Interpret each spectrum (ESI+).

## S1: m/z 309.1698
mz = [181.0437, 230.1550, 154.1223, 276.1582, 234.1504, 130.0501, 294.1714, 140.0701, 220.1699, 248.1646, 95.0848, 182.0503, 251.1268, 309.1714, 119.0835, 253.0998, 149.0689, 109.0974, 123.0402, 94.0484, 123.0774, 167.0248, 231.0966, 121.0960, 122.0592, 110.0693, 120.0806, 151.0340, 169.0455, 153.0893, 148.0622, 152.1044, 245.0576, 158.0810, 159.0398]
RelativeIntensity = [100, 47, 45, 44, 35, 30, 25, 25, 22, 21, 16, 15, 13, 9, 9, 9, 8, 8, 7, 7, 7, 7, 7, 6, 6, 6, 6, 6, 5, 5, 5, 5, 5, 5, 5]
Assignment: Tentative composition C17H25O5+. This spectrum alone may not be enough to confirm it. Some main peaks are unassigned, so the spectrum may be mixed. Observed at 2.8 min.

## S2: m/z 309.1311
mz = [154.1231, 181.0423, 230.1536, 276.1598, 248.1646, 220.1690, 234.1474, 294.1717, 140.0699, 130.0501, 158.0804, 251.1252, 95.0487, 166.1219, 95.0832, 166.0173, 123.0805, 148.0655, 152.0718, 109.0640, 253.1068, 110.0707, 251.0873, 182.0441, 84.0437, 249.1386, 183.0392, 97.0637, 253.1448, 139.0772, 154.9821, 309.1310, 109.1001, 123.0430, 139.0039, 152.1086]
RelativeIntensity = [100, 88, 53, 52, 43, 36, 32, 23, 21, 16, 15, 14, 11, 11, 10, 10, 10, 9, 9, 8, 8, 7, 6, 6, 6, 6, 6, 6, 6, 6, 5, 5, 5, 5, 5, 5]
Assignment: Fragments with one fitting formula: 154.1231 C9H16NO+, 130.0501 C5H8NO3+, 84.0437 C4H6NO+. Observed at 2.9 min.

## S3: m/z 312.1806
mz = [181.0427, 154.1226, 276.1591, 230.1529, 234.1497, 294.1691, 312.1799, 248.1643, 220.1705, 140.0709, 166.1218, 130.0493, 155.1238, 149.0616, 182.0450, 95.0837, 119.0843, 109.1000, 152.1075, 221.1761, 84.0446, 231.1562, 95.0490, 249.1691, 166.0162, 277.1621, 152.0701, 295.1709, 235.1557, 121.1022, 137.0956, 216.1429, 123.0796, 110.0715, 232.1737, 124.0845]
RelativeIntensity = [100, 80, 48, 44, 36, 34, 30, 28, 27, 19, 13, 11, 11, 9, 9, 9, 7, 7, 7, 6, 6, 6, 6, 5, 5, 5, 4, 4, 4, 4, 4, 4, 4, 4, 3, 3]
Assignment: The ion is C16H26NO5+. A better scan would help confirm this. (p = 0.96). Observed at 2.8 min.
Assigned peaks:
312.1799 = C16H26NO5+ (precursor)
294.1691 = C16H24NO4+ loss of H2O
276.1591 = C16H22NO3+ loss of 2 H2O
248.1643 = C15H22NO2+ loss of CH2O2 + H2O
234.1497 = C14H20NO2+ loss of C2H6O3
230.1529 = C15H20NO+ loss of CH6O4
220.1705 = C14H22NO+ loss of C2H4O4
166.1218 = C10H16NO+ loss of C6H10O4
154.1226 = C9H16NO+ loss of C7H10O4
152.1075 = C9H14NO+ loss of C7H12O4
152.0701 = C8H10NO2+ loss of C8H16O3
140.0709 = C7H10NO2+ loss of C9H16O3
130.0493 = C5H8NO3+ loss of C11H18O2
119.0843 = C9H11+ loss of C7H15NO5
109.1000 = C8H13+
95.0490 = C6H7O+
84.0446 = C4H6NO+

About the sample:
Species: Homo sapiens
Instrument: maXis
Preparation in this study: Dry fecal swabs extracted with 90% ethanol, resuspended in 50% methanol; internal standards sulfonamides; C18 reverse-phase UHPLC, Bruker maXis Impact HD, positive ESI.
Run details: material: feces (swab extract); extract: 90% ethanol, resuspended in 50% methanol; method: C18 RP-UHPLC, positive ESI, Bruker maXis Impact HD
Data set: feeding study
Repository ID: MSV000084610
